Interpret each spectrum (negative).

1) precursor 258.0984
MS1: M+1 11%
56.9580 ... 4.4 / 80.9654 ... 4.6 / 84.0444 ... 7.6 <C4H6NO-> / 128.0709 ... 36.5 <C6H10NO2-> / 129.0547 ... 7.5 <C6H9O3-> / 157.8627 ... 5.2 / 170.1176 ... 5.6 <C9H16NO2- (C2O4 lost)> / 214.1080 ... 100.0 <C10H16NO4- (CO2 lost)> / 214.1303 ... 8.3 / 221.8426 ... 11.2 / 258.0984 ... 60.7 <C11H16NO6- precursor>
Identity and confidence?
Best ion formula, uncertain: C11H16NO6-. (p = 0.52). RT = 1.3 min Collision energy 57.
Ranked candidates for C11H17NO6 [M-H]-: 2-(oxane-2-carbonylamino)pentanedioic acid, O=C(O)CCC(NC(=O)C1CCCCO1)C(=O)O 5%; O=C(O)CCC(C(=O)O)N1CCCCC1C(=O)O (in silico) 4%; 2-[(2-methyloxolane-2-carbonyl)amino]pentanedioic acid, CC1(C(=O)NC(CCC(=O)O)C(=O)O)CCCO1 4%; none of these 87%

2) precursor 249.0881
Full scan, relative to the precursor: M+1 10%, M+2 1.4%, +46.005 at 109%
78.9180 ... 33.7 / 83.0241 ... 5.6 <C3H3N2O-> / 84.0081 ... 6.8 <C3H2NO2-> / 99.0192 ... 20.7 <C3H3N2O2-> / 110.0113 ... 6.3 / 111.0192 ... 10.8 <C4H3N2O2-> / 113.0348 ... 51.1 <C4H5N2O2-> / 119.0495 ... 29.8 <C8H7O-> / 219.0773 ... 100.0 <C11H11N2O3- (CH2O lost)>
Best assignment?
[M-H]- of C12H14N2O4; probably Cyclo-(D-seryl-tyrosyl), O=C1NC(Cc2ccc(O)cc2)C(=O)NC1CO or a near isomer. Likely class: Carboxylic acids and derivatives. (p = 0.75). RT = 1.3 min Collision energy 57.
Ranked candidates for C12H14N2O4 [M-H]-: Cyclo-(D-seryl-tyrosyl), O=C1NC(Cc2ccc(O)cc2)C(=O)NC1CO 75%; none of these 25%

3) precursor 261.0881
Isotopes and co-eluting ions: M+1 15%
70.0289 ... 42.6 <C3H4NO-> / 98.0238 ... 11.6 <C4H4NO2-> / 124.0271 ... 4.5 / 125.0347 ... 4.1 <C5H5N2O2-> / 126.0430 ... 7.0 / 136.8432 ... 2.6 / 146.0604 ... 47.2 <C9H8NO-> / 217.0981 ... 32.4 <C12H13N2O2- (CO2 lost)> / 225.0873 ... 3.4 / 261.0883 ... 100.0 <C13H13N2O4- precursor>
What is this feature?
[M-H]- of C13H14N2O4; a weak lead is O=C(O)CC1NC(=O)C(Cc2ccccc2)NC1=O or something close to it. Likely class: Carboxylic acids and derivatives. (p = 0.67). RT = 1.4 min Collision energy 57.
Ranked candidates for C13H14N2O4 [M-H]-: O=C(O)CC1NC(=O)C(Cc2ccccc2)NC1=O 67%; 6-amino-3-benzyl-1,4-oxazocane-2,5,8-trione, NC1CC(=O)OC(=O)C(Cc2ccccc2)NC1=O 5%; none of these 28%

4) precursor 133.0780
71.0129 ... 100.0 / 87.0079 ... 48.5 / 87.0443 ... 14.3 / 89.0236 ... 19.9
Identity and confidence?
No confident formula. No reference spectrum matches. The spectrum may be mixed. RT = 1.4 min Collision energy 57.

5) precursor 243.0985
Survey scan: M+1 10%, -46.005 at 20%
59.9234 ... 13.6 / 128.0711 ... 89.6 <C6H10NO2-> / 156.1023 ... 46.5 <C8H14NO2- (C2HNO3 lost)> / 176.9167 ... 17.0 / 199.1084 ... 100.0 <C9H15N2O3- (CO2 lost)> / 243.0985 ... 20.0 <C10H15N2O5- precursor>
Identity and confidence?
Best ion formula, uncertain: C10H15N2O5-. Likely class: Carboxylic acids and derivatives. (p = 0.74). RT = 1.4 min Collision energy 57.

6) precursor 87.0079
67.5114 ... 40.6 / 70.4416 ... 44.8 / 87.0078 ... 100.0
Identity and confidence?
Composition C3H3O3-; not identified further. May be an in-source fragment. RT = 1.4 min Collision energy 57.

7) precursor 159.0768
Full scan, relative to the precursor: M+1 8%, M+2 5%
115.0201 ... 7.4 / 116.0709 ... 100.0 <C5H10NO2- (HNCO lost)>
What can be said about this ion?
C6H11N2O3-; most likely C6H12N2O3 as [M-H]-. No structure assigned. (p = 0.78). RT = 1.4 min Collision energy 57.
Ranked candidates for C6H12N2O3 [M-H]-: N-carbamoyl-valine, CC(C)C(NC(N)=O)C(=O)O 12%; none of these 88%

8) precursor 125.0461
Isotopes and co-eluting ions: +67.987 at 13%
53.0695 ... 24.1 / 82.0402 ... 44.9 <C3H4N3- (HNCO lost)> / 96.9591 ... 28.2 / 107.0357 ... 29.0 <C4H3N4- (H2O lost)> / 125.0460 ... 100.0 <C4H5N4O- precursor>
Identity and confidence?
[M-H]- of C4H6N4O; best candidate, uncertain: 5-Aminoimidazole-4-carboxamide, NC(=O)c1nc[nH]c1N. (p = 0.50). RT = 1.4 min Collision energy 57.
Ranked candidates for C4H6N4O [M-H]-: 5-Aminoimidazole-4-carboxamide, NC(=O)c1nc[nH]c1N 50%; 2-amino-1H-imidazole-5-carboxamide, NC(=O)c1cnc(N)[nH]1 4%; none of these 46%

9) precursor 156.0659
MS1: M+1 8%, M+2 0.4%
61.9512 ... 1.7 / 96.0082 ... 4.1 <C4H2NO2- (C3H8O lost)> / 117.0133 ... 1.5 / 156.0660 ... 100.0 <C7H10NO3- precursor>
Which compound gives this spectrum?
C7H10NO3-; most likely C7H11NO3 as [M-H]-. No structure assigned. (p = 0.72). RT = 1.4 min Collision energy 57.

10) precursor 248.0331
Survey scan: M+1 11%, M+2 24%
70.0742 ... 29.5 / 72.9919 ... 43.2 <C2HO3-> / 87.8863 ... 33.6 / 108.0439 ... 36.4 <C6H6NO-> / 152.0350 ... 89.1 <C7H6NO3- (C2H5ClO2 lost)> / 212.0559 ... 100.0 <C9H10NO5- (HCl lost)> / 223.0612 ... 32.3 / 234.8301 ... 33.4
Identity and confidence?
Best ion formula, uncertain: C9H11ClNO5-. (p = 0.55). RT = 1.5 min Collision energy 57.

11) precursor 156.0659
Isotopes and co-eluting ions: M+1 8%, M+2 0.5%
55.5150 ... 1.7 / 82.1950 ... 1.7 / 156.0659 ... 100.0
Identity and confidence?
Best ion formula, uncertain: C7H10NO3-. A better scan would help confirm this. RT = 1.5 min Collision energy 57.

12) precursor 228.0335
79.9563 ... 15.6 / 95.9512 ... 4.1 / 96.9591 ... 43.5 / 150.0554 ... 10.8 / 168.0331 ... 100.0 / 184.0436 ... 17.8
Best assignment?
Composition C9H10NO4S-; not identified further. A better scan would help confirm this. The spectrum may be mixed. RT = 1.5 min Collision energy 57.

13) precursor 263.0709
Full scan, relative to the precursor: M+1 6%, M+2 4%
80.9643 ... 100.0 <HO3S-> / 139.9020 ... 4.3 / 181.0972 ... 12.8 <C9H13N2O2- (H2O3S lost)> / 237.9033 ... 4.7 / 263.0721 ... 41.2
Annotation?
C9H15N2O5S-; most likely C9H16N2O5S as [M-H]-. No structure assigned. A better scan would help confirm this. (p = 0.92). RT = 1.5 min Collision energy 57.

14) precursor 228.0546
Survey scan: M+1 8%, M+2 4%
79.9564 ... 14.5 / 96.9592 ... 55.6 <HO4S-> / 99.9249 ... 6.3 / 122.0608 ... 5.1 / 150.0555 ... 12.7 / 156.0482 ... 4.0 / 168.0331 ... 100.0 <C4H10NO4S- (C2H4O2 lost)> / 184.0435 ... 20.1
Which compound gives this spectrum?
C6H14NO6S-; most likely C4H11NO4S as [M+CH3COO]-. No structure assigned. (p = 0.74). RT = 1.5 min Collision energy 57.
Ranked candidates for C4H11NO4S [M+CH3COO]-: [2-(dimethylamino)ethoxy]sulfonic acid, CN(C)CCOS(=O)(=O)O 10%; (2-amino-2-methylpropyl) hydrogen sulfate, CC(C)(N)COS(=O)(=O)O 4%; 2-(ethylamino)ethyl hydrogen sulfate, CCNCCOS(=O)(=O)O 3%; none of these 83%

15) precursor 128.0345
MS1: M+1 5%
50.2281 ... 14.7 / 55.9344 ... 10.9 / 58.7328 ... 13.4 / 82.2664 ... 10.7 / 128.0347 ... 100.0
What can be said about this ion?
Best ion formula, uncertain: C5H6NO3-. A better scan would help confirm this. RT = 1.5 min Collision energy 57.

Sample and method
MS platform: Thermo Q Exactive HF hybrid Orbitrap
Dose: 20 µM
Run type: medium control
Material: bacterial growth medium
Medium: Brain Heart Infusion
Treatment: Zolmitriptan
Sample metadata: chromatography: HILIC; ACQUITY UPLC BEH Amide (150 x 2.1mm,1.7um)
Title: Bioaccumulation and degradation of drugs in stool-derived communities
